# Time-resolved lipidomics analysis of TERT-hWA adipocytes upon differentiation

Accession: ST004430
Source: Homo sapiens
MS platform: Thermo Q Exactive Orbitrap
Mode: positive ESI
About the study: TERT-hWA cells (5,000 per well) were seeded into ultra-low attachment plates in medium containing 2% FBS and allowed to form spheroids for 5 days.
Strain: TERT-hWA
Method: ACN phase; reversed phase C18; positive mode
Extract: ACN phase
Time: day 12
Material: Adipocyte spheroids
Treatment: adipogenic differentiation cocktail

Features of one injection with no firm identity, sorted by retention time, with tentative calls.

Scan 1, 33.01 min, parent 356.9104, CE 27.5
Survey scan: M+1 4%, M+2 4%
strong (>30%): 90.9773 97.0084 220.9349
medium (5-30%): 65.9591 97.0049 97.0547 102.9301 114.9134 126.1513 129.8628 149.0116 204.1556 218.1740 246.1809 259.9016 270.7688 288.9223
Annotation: Reads as inorganic or metal-containing ion. Confidence 0.80.

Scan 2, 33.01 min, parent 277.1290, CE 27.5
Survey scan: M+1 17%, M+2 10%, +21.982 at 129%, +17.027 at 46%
strong (>30%): 157.0499 [C7H9O4+]
medium (5-30%): 97.0083 133.0498 [C5H9O4+] 217.1074 [C10H17O5+]
weak (<5%): 57.9940 62.0247 72.0454 79.9054 92.0734 95.1193 97.0055 129.0186 164.9201
Annotation: [M+H]+ of C12H20O7, probably Triethyl citrate, CCOC(=O)CC(O)(CC(=O)OCC)C(=O)OCC. Class: Carboxylic acids and derivatives. Confidence 0.83.
Chance of each structure for C12H20O7 [M+H]+: Triethyl citrate, CCOC(=O)CC(O)(CC(=O)OCC)C(=O)OCC 83% | none of these 17%

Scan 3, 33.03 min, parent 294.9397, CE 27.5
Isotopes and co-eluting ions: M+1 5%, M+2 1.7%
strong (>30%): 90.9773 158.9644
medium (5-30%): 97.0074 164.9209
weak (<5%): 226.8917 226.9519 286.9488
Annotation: Reads as inorganic or metal-containing ion. Confidence 0.80.
